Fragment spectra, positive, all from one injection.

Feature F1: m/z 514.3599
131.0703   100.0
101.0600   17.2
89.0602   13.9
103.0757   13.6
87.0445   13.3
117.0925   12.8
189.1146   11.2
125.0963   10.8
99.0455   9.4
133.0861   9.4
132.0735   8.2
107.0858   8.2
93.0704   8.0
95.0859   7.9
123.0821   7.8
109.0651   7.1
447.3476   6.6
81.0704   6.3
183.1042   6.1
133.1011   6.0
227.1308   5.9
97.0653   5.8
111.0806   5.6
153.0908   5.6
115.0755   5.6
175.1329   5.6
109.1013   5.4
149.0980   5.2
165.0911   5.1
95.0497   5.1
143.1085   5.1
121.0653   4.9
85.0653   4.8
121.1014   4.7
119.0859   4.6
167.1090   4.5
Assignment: Ion C24H52NO10+, likely [M+NH4]+ of C24H48O10; structure open. A better scan would help confirm this. Confidence 0.79. tR 240 s.

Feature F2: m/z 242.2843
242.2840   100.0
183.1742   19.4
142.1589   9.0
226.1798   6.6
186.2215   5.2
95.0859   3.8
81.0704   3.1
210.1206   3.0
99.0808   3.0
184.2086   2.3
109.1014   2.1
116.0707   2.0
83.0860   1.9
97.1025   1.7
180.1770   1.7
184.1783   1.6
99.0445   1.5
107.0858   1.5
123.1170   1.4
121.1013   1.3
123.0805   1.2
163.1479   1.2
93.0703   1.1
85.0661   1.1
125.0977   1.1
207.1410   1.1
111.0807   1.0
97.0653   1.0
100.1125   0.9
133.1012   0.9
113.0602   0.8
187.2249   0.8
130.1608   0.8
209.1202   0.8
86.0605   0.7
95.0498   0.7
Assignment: Losses from the precursor: C4H8 to 186.2215. The ion is C16H36N+. tR 240 s.

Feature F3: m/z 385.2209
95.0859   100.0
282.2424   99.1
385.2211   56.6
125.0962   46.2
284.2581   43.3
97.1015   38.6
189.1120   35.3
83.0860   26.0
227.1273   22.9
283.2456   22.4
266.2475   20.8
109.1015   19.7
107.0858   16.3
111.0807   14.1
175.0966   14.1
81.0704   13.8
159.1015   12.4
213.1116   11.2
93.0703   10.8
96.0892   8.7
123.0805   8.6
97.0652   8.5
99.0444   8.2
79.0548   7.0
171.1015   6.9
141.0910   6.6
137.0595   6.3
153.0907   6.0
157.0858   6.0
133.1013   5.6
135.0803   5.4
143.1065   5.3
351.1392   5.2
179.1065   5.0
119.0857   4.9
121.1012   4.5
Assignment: Tentative composition C20H33O7+. This ion alone may not settle the call. Confidence 0.64. tR 241 s.

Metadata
Source given for the study: environmental samples
Mass spectrometer: Q Exactive
Study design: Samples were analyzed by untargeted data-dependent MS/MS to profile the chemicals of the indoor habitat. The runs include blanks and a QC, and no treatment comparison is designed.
Material: surface swab
Extract: 50% ethanol swab
Setting: roommates apartment
Data set: MS Human Habitat Group 4
